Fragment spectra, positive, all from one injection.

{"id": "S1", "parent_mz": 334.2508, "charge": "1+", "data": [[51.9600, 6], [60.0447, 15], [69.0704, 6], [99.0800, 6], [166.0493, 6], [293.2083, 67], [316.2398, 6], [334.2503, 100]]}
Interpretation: Small ions: 69.0704 C5H9+, 60.0447 C2H6NO+. Elutes at 880 s.

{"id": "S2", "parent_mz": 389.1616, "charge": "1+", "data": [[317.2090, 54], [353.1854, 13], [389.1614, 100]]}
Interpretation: Best ion formula, uncertain: C21H26ClN2O3+. Elutes at 886 s.

{"id": "S3", "parent_mz": 365.2294, "data": [[65.0476, 3], [147.1186, 4], [197.0240, 3], [243.1972, 3], [275.1998, 5, "C18H27O2+ (loss of CH7NaO3)"], [293.2085, 49, "C16H30NaO3+ (loss of C3H4O2)"], [365.2292, 100, "precursor"]]}
Interpretation: Best ion formula, uncertain: C19H34NaO5+. Elutes at 886 s.
Structure candidates for C19H34O5 [M+Na]+, most likely first: [(Z)-10-oxo-13-propoxytridec-3-en-6-yl] 2-hydroxypropanoate, CCC=CCC(CCCC(=O)CCCOCCC)OC(=O)C(C)O 12%; something else 88%

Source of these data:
Species: Homo sapiens
Preparation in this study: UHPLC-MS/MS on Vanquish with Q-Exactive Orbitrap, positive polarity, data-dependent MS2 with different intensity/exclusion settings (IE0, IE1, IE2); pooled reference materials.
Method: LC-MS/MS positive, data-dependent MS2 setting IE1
Material: vaginal fluid
Data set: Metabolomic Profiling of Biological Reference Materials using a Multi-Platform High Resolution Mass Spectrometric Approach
Tags: Metabolomics, Biofluid
Repository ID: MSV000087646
